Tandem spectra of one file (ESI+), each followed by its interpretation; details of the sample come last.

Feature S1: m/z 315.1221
105.0346[63%]
106.0379[9%]
145.1103[2%]
149.0592[100%] "C9H9O2+ (*CCOC(=O)c1ccccc1)"
150.0633[15%]
151.0726[2%]
227.0284[2%]
229.0736[6%]
265.0976[3%]
291.0815[2%]
299.1846[3%]
313.2470[2%]
Interpretation: Likely Diethylene glycol dibenzoate, O=C(OCCOCCOC(=O)c1ccccc1)c1ccccc1 (C18H18O5, [M+H]+). This scan alone may not settle the call. tR 0.0 min.
Possible structures for C18H18O5 [M+H]+ (probability): 0.87 Diethylene glycol dibenzoate, O=C(OCCOCCOC(=O)c1ccccc1)c1ccccc1; 0.13 other

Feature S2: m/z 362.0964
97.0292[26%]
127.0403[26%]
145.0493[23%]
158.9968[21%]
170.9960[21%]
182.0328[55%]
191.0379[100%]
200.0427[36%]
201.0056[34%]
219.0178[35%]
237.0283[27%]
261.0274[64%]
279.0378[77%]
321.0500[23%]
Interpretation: Neutral losses: C6H10O5 to 200.0427, C6H12O6 to 182.0328. By mass alone: 97.0292 C5H5O2+. tR 0.2 min.

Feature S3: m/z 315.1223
105.0342[59%] "C7H5O+"
106.0352[2%]
149.0596[100%] "C9H9O2+"
150.0630[15%]
211.0630[2%]
216.0350[3%]
247.0931[2%]
Interpretation: [M+H]+ of C18H18O5; best candidate, uncertain: Diethylene glycol dibenzoate, O=C(OCCOCCOC(=O)c1ccccc1)c1ccccc1. Class: Benzene and substituted derivatives. This scan alone may not settle the call. tR 0.6 min.
Possible structures for C18H18O5 [M+H]+ (probability): 0.68 Diethylene glycol dibenzoate, O=C(OCCOCCOC(=O)c1ccccc1)c1ccccc1; 0.32 other

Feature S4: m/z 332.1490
105.0348[37%]
106.0372[3%]
149.0598[100%] "C9H9O2+ (*CCOC(=O)c1ccccc1)"
150.0652[11%]
Interpretation: C18H18O5, seen as [M+NH4]+; assigned to Diethylene glycol dibenzoate, O=C(OCCOCCOC(=O)c1ccccc1)c1ccccc1. Class: Benzene and substituted derivatives. This scan alone may not settle the call. tR 1.1 min.
Possible structures for C18H18O5 [M+NH4]+ (probability): 0.91 Diethylene glycol dibenzoate, O=C(OCCOCCOC(=O)c1ccccc1)c1ccccc1; 0.09 other

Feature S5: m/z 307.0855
108.0447[14%] "C6H6NO+"
120.0454[48%]
123.0802[65%] "C8H11O+"
124.0868[64%] "C6H10N3+ (*Nc1nc(C)cc(C)n1)"
136.0391[20%] "C7H6NO2+"
148.0500[16%] "C7H6N3O+"
184.0068[43%] "C7H6NO3S+ (*S(=O)(=O)c1ccc(NC=O)cc1)"
186.0348[28%] "C8H10O3S+•"
204.0438[100%] "C6H10N3O3S+"
205.0476[15%]
213.1128[45%] "C12H13N4+ (CH2O3S lost)"
241.1081[72%] "C13H13N4O+ (H2O2S lost)"
242.1154[17%] "C13H14N4O+•"
307.0859[75%] "precursor"
Interpretation: Likely Cc1cc(C)nc(NS(=O)(=O)c2ccc(NC=O)cc2)n1 (C13H14N4O3S, [M+H]+). Class: Benzene and substituted derivatives. tR 2.6 min.
Possible structures for C13H14N4O3S [M+H]+ (probability): 0.71 Cc1cc(C)nc(NS(=O)(=O)c2ccc(NC=O)cc2)n1; 0.29 other

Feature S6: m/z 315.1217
105.0029[2%]
105.0343[63%] "C7H5O+ benzoyl"
105.0901[3%]
106.0405[4%]
149.0595[100%] "C9H9O2+ (*CCOC(=O)c1ccccc1)"
150.0657[12%]
247.0890[4%]
Interpretation: Likely Diethylene glycol dibenzoate, O=C(OCCOCCOC(=O)c1ccccc1)c1ccccc1 (C18H18O5, [M+H]+). tR 2.8 min.
Possible structures for C18H18O5 [M+H]+ (probability): 0.72 Diethylene glycol dibenzoate, O=C(OCCOCCOC(=O)c1ccccc1)c1ccccc1; 0.28 other

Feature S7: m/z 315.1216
105.0341[56%] "C7H5O+"
106.0370[12%]
149.0598[100%] "C9H9O2+"
150.0661[7%]
Interpretation: [M+H]+ of C18H18O5; best candidate, uncertain: Diethylene glycol dibenzoate, O=C(OCCOCCOC(=O)c1ccccc1)c1ccccc1. Class: Benzene and substituted derivatives. This scan alone may not settle the call. tR 2.8 min.
Possible structures for C18H18O5 [M+H]+ (probability): 0.68 Diethylene glycol dibenzoate, O=C(OCCOCCOC(=O)c1ccccc1)c1ccccc1; 0.32 other

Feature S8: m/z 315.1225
105.0346[75%]
106.0397[3%]
109.1037[2%]
149.0592[100%] "C9H9O2+"
149.1013[3%]
150.0625[15%]
151.0654[3%]
168.0564[2%]
181.0347[3%]
197.0096[2%]
229.0720[4%]
247.0811[4%]
261.1747[3%]
313.1996[3%]
Interpretation: [M+H]+ of C18H18O5; a weak lead is Diethylene glycol dibenzoate, O=C(OCCOCCOC(=O)c1ccccc1)c1ccccc1 or something close to it. This scan alone may not settle the call. tR 3.3 min.
Possible structures for C18H18O5 [M+H]+ (probability): 0.36 Diethylene glycol dibenzoate, O=C(OCCOCCOC(=O)c1ccccc1)c1ccccc1; 0.07 2-[2-(2-benzoyloxyethoxy)ethyl]benzoic acid, O=C(OCCOCCc1ccccc1C(=O)O)c1ccccc1; 0.57 other

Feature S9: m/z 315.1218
105.0338[64%] "C7H5O+"
106.0399[9%]
149.0599[100%] "C9H9O2+"
150.0616[16%]
173.0746[2%]
195.0361[2%]
211.0669[3%]
215.0211[3%]
247.0842[4%]
259.0887[2%]
295.1995[3%]
Interpretation: [M+H]+ of C18H18O5; best candidate, uncertain: Diethylene glycol dibenzoate, O=C(OCCOCCOC(=O)c1ccccc1)c1ccccc1. This scan alone may not settle the call. tR 3.8 min.
Possible structures for C18H18O5 [M+H]+ (probability): 0.65 Diethylene glycol dibenzoate, O=C(OCCOCCOC(=O)c1ccccc1)c1ccccc1; 0.35 other

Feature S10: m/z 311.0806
92.0489[7%] "C6H6N+ (*c1ccc(N)cc1)"
108.0452[29%] "C6H6NO+"
109.0493[7%]
141.0543[6%] "C7H9O3+"
154.0609[18%] "C6H8N3O2+ (*Nc1cc(OC)nc(OC)n1)"
155.0710[8%] "C8H11O3+"
156.0102[30%] "C4H4N4OS+•"
156.0764[100%] "C6H10N3O2+ (*Nc1cc(OC)nc(OC)n1)"
157.0806[12%]
173.0585[18%] "C9H7N3O+•"
218.0229[12%] "C6H8N3O4S+ (*S(=O)(=O)Nc1cc(OC)nc(OC)n1)"
230.0802[6%]
245.1015[30%]
311.0790[28%] "precursor"
Interpretation: Likely Sulfadimethoxine, COc1cc(NS(=O)(=O)c2ccc(N)cc2)nc(OC)n1 (C12H14N4O4S, [M+H]+). Class: Benzene and substituted derivatives. tR 3.8 min.
Possible structures for C12H14N4O4S [M+H]+ (probability): 0.77 Sulfadimethoxine, COc1cc(NS(=O)(=O)c2ccc(N)cc2)nc(OC)n1; 0.09 sulphamoprine, COc1cc(OC)nc(NS(=O)(=O)c2ccc(N)cc2)n1; 0.05 Sulfadoxine, COc1ncnc(NS(=O)(=O)c2ccc(N)cc2)c1OC; 0.09 other

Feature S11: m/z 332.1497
105.0348[36%]
106.0396[4%]
149.0593[100%] "C9H9O2+ (*CCOC(=O)c1ccccc1)"
150.0630[11%]
Interpretation: Likely Diethylene glycol dibenzoate, O=C(OCCOCCOC(=O)c1ccccc1)c1ccccc1 (C18H18O5, [M+NH4]+). Class: Benzene and substituted derivatives. This scan alone may not settle the call. tR 4.0 min.
Possible structures for C18H18O5 [M+NH4]+ (probability): 0.85 Diethylene glycol dibenzoate, O=C(OCCOCCOC(=O)c1ccccc1)c1ccccc1; 0.15 other

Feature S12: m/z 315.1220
105.0343[81%] "C7H5O+ benzoyl"
106.0379[5%]
141.0197[2%]
145.0167[3%]
149.0593[100%] "C9H9O2+ (*CCOC(=O)c1ccccc1)"
149.1553[3%]
150.0624[15%]
173.0895[3%]
176.0628[2%]
177.0204[2%]
178.9979[3%]
226.0431[3%]
229.0753[4%]
247.0810[3%]
Interpretation: Likely Diethylene glycol dibenzoate, O=C(OCCOCCOC(=O)c1ccccc1)c1ccccc1 (C18H18O5, [M+H]+). This scan alone may not settle the call. tR 4.3 min.
Possible structures for C18H18O5 [M+H]+ (probability): 0.87 Diethylene glycol dibenzoate, O=C(OCCOCCOC(=O)c1ccccc1)c1ccccc1; 0.13 other

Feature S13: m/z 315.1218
77.0391[4%] "C6H5+ phenyl"
97.0648[2%]
105.0345[72%]
105.0755[3%]
106.0378[9%]
113.9888[3%]
149.0601[100%] "C9H9O2+ (*CCOC(=O)c1ccccc1)"
150.0627[12%]
207.0872[3%]
209.0499[3%]
229.0779[3%]
234.0923[3%]
235.0480[4%]
247.0852[11%]
Interpretation: Likely Diethylene glycol dibenzoate, O=C(OCCOCCOC(=O)c1ccccc1)c1ccccc1 (C18H18O5, [M+H]+). This scan alone may not settle the call. tR 4.9 min.
Possible structures for C18H18O5 [M+H]+ (probability): 0.86 Diethylene glycol dibenzoate, O=C(OCCOCCOC(=O)c1ccccc1)c1ccccc1; 0.14 other

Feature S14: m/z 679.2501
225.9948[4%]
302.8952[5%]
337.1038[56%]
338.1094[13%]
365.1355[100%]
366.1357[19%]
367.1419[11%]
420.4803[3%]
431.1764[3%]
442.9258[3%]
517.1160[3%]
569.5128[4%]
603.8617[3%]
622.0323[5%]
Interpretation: Ranked ion formulas (unconfirmed): C35H39N2O12+ (64% of fragment height). tR 5.1 min.

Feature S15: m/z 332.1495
105.0340[45%] "C7H5O+"
149.0599[100%] "C9H9O2+"
150.0639[13%]
201.0470[2%]
295.1959[3%]
296.1993[2%]
313.2039[2%]
Interpretation: Best ion formula, uncertain: C18H22NO5+. This ion alone may not settle the call. tR 5.6 min.

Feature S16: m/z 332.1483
105.0341[48%] "C7H5O+"
106.0385[5%]
149.0596[100%] "C9H9O2+"
150.0625[17%]
202.9593[2%]
295.1894[4%]
313.2029[7%]
Interpretation: Best ion formula, uncertain: C18H22NO5+. This scan alone may not settle the call. tR 6.2 min.

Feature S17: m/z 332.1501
105.0338[28%] "C7H5O+"
106.0376[6%]
149.0601[100%] "C9H9O2+"
150.0618[6%]
153.0186[2%]
165.0448[3%]
168.8863[2%]
207.0281[2%]
229.0541[2%]
295.2030[5%]
308.9720[2%]
313.2046[7%]
Interpretation: Likely Diethylene glycol dibenzoate, O=C(OCCOCCOC(=O)c1ccccc1)c1ccccc1 or a close isomer (C18H18O5, [M+NH4]+). Class: Benzene and substituted derivatives. tR 6.7 min.
Possible structures for C18H18O5 [M+NH4]+ (probability): 0.44 Diethylene glycol dibenzoate, O=C(OCCOCCOC(=O)c1ccccc1)c1ccccc1; 0.56 other

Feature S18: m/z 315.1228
93.0698[4%] "C7H9+"
97.0687[7%]
105.0340[77%] "C7H5O+"
106.0358[5%]
110.0812[6%]
131.9292[5%]
149.0596[100%] "C9H9O2+"
149.0850[6%]
150.0613[19%]
188.0862[4%]
200.1406[5%]
229.1131[5%]
233.8576[5%]
261.1579[4%]
Interpretation: Best ion formula, uncertain: C18H19O5+. The call may need more than this one scan. tR 8.1 min.
Possible structures for C18H18O5 [M+H]+ (probability): 0.42 Diethylene glycol dibenzoate, O=C(OCCOCCOC(=O)c1ccccc1)c1ccccc1; 0.58 other

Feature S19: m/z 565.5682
217.1750[7%]
277.1380[7%]
282.2793[100%] "C18H36NO+"
283.2874[17%]
299.3039[31%]
305.8719[6%]
309.3211[16%]
310.3102[87%] "C20H40NO+"
311.3120[23%]
327.3311[14%]
328.3578[9%] "C21H46NO+"
337.1063[7%]
338.1129[7%]
565.5682[7%] "precursor"
Interpretation: [M+H]+ of C36H72N2O2; a weak lead is N-[2-(hexadecanoylamino)ethyl]octadecanamide, CCCCCCCCCCCCCCCCCC(=O)NCCNC(=O)CCCCCCCCCCCCCCC or something close to it. This scan alone may not settle the call. tR 9.1 min.
Possible structures for C36H72N2O2 [M+H]+ (probability): 0.64 N-[2-(hexadecanoylamino)ethyl]octadecanamide, CCCCCCCCCCCCCCCCCC(=O)NCCNC(=O)CCCCCCCCCCCCCCC; 0.36 other

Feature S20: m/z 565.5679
149.0579[6%]
158.0472[6%]
281.2936[16%] "C18H37N2+"
282.2796[100%] "C18H36NO+"
283.2817[28%]
299.3098[9%]
300.3142[16%]
309.3291[13%]
310.3106[100%] "C20H40NO+"
311.3149[10%]
325.1002[6%]
327.3345[23%]
331.0083[5%]
337.1166[6%]
Interpretation: Likely N-[2-(hexadecanoylamino)ethyl]octadecanamide, CCCCCCCCCCCCCCCCCC(=O)NCCNC(=O)CCCCCCCCCCCCCCC or a close isomer (C36H72N2O2, [M+H]+). Class: Fatty Acyls. This scan alone may not settle the call. tR 9.4 min.
Possible structures for C36H72N2O2 [M+H]+ (probability): 0.73 N-[2-(hexadecanoylamino)ethyl]octadecanamide, CCCCCCCCCCCCCCCCCC(=O)NCCNC(=O)CCCCCCCCCCCCCCC; 0.27 other

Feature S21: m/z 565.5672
123.0815[5%]
278.0711[4%]
281.2950[16%] "C18H37N2+"
282.2784[100%] "C18H36NO+"
283.2816[32%]
299.3062[14%] "C18H39N2O+"
300.3022[5%]
309.3271[21%] "C20H41N2+"
310.3101[82%] "C20H40NO+"
311.3143[22%]
312.3204[12%]
312.3641[6%] "C21H46N+"
327.3311[8%]
337.1004[8%]
Interpretation: Likely N-[2-(hexadecanoylamino)ethyl]octadecanamide, CCCCCCCCCCCCCCCCCC(=O)NCCNC(=O)CCCCCCCCCCCCCCC or a close isomer (C36H72N2O2, [M+H]+). tR 9.4 min.
Possible structures for C36H72N2O2 [M+H]+ (probability): 0.72 N-[2-(hexadecanoylamino)ethyl]octadecanamide, CCCCCCCCCCCCCCCCCC(=O)NCCNC(=O)CCCCCCCCCCCCCCC; 0.28 other

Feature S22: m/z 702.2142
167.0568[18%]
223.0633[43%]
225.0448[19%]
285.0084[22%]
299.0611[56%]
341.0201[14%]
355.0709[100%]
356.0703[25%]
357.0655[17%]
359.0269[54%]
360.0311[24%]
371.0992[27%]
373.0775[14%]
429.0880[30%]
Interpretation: Reads as siloxane background ion. tR 9.5 min.

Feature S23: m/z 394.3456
134.0955[12%] "C9H12N+"
135.0975[2%]
151.0612[1%]
188.1162[1%]
224.1451[1%]
236.1630[1%]
251.1671[4%]
261.1813[1%]
316.8128[1%]
322.2526[19%] "C23H32N+ (C5H12 lost)"
322.3414[1%]
323.2572[7%]
336.2674[1%] "C24H34N+ (C4H10 lost)"
394.3463[100%] "precursor"
Interpretation: Likely DODPA, CC(C)(C)CC(C)(C)c1ccc(Nc2ccc(C(C)(C)CC(C)(C)C)cc2)cc1 or a close isomer (C28H43N, [M+H]+). Class: Benzene and substituted derivatives. This scan alone may not settle the call. tR 9.9 min.
Possible structures for C28H43N [M+H]+ (probability): 0.43 DODPA, CC(C)(C)CC(C)(C)c1ccc(Nc2ccc(C(C)(C)CC(C)(C)C)cc2)cc1; 0.12 CCCCCC(C)(C)c1ccc(Nc2ccc(C(C)(C)CCCCC)cc2)cc1; 0.04 CCC(C)(C)C(C)(C)c1ccc(Nc2ccc(C(C)(C)C(C)(C)CC)cc2)cc1; 0.03 CCCC(C)C(C)(C)c1ccc(Nc2ccc(C(C)(C)C(C)CCC)cc2)cc1; 0.38 other

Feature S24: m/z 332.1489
105.0324[37%]
113.0760[5%]
119.0477[5%]
149.0605[100%] "C9H9O2+"
149.1330[5%] "C11H17+"
150.0605[12%]
158.0676[6%]
178.9825[6%]
190.0614[5%]
209.1045[5%]
240.2672[9%]
Interpretation: [M+NH4]+ of C18H18O5; best candidate, uncertain: Diethylene glycol dibenzoate, O=C(OCCOCCOC(=O)c1ccccc1)c1ccccc1. The call may need more than this one scan. tR 10.2 min.
Possible structures for C18H18O5 [M+NH4]+ (probability): 0.54 Diethylene glycol dibenzoate, O=C(OCCOCCOC(=O)c1ccccc1)c1ccccc1; 0.46 other

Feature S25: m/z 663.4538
247.2054[8%] "C17H27O+"
383.1381[9%]
384.1395[8%]
439.2054[27%] "C26H32O4P+"
440.2032[11%]
447.2991[9%]
495.2625[100%]
496.2714[31%] "C30H41O4P+•"
551.3263[70%] "C34H48O4P+"
552.3347[22%] "C34H49O4P+•"
553.3312[7%]
607.3940[33%] "C38H56O4P+ (C4H8 lost)"
608.4009[17%] "C38H57O4P+•"
663.4612[9%] "precursor"
Interpretation: Likely Tris(2,4-di-tert-butylphenyl)phosphate, CC(C)(C)c1ccc(OP(=O)(Oc2ccc(C(C)(C)C)cc2C(C)(C)C)Oc2ccc(C(C)(C)C)cc2C(C)(C)C)c(C(C)(C)C)c1 (C42H63O4P, [M+H]+). Class: Organic phosphoric acids and derivatives. tR 11.1 min.
Possible structures for C42H63O4P [M+H]+ (probability): 0.81 Tris(2,4-di-tert-butylphenyl)phosphate, CC(C)(C)c1ccc(OP(=O)(Oc2ccc(C(C)(C)C)cc2C(C)(C)C)Oc2ccc(C(C)(C)C)cc2C(C)(C)C)c(C(C)(C)C)c1; 0.19 other

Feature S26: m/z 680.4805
337.1020[8%]
365.1358[18%]
383.1311[6%]
439.2023[33%] "C26H32O4P+"
440.2067[7%]
495.2657[77%] "C30H40O4P+"
496.2696[28%]
551.3293[100%] "C34H48O4P+"
552.3301[33%]
607.3896[65%] "C38H56O4P+ (C4H11N lost)"
608.3915[26%]
663.4530[38%] "C42H64O4P+ (NH3 lost)"
664.4559[24%]
665.4532[8%]
Interpretation: Likely Tris(2,4-di-tert-butylphenyl)phosphate, CC(C)(C)c1ccc(OP(=O)(Oc2ccc(C(C)(C)C)cc2C(C)(C)C)Oc2ccc(C(C)(C)C)cc2C(C)(C)C)c(C(C)(C)C)c1 (C42H63O4P, [M+NH4]+). Class: Organic phosphoric acids and derivatives. tR 11.2 min.
Possible structures for C42H63O4P [M+NH4]+ (probability): 0.79 Tris(2,4-di-tert-butylphenyl)phosphate, CC(C)(C)c1ccc(OP(=O)(Oc2ccc(C(C)(C)C)cc2C(C)(C)C)Oc2ccc(C(C)(C)C)cc2C(C)(C)C)c(C(C)(C)C)c1; 0.21 other

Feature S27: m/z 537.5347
281.2954[17%] "C18H37N2+"
282.2781[100%] "C18H36NO+"
283.2828[19%]
299.3036[9%]
535.3157[2%]
Interpretation: [M+H]+ of C34H68N2O2; a weak lead is N-[2-(hexadecanoylamino)ethyl]hexadecanamide, CCCCCCCCCCCCCCCC(=O)NCCNC(=O)CCCCCCCCCCCCCCC or something close to it. This scan alone may not settle the call. tR 11.2 min.
Possible structures for C34H68N2O2 [M+H]+ (probability): 0.70 N-[2-(hexadecanoylamino)ethyl]hexadecanamide, CCCCCCCCCCCCCCCC(=O)NCCNC(=O)CCCCCCCCCCCCCCC; 0.30 other

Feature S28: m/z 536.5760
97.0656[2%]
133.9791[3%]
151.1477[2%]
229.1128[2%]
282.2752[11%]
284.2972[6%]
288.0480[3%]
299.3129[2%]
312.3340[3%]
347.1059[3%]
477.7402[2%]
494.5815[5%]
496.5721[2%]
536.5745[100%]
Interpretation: By mass alone: 151.1477 C11H19+, 97.0656 C6H9O+. tR 11.9 min.

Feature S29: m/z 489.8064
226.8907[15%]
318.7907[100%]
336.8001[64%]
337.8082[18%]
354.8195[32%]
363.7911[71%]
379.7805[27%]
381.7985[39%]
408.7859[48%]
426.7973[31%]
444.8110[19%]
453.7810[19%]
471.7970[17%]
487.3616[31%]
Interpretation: Reads as inorganic or metal-containing ion. tR 12.1 min.

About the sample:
MS platform: maXis
Sample metadata: run type: blank; method: positive ESI, C18 RP-UPLC, maXis Impact, methanol blank
Keywords: breast milk, GNPS, SEED CMI
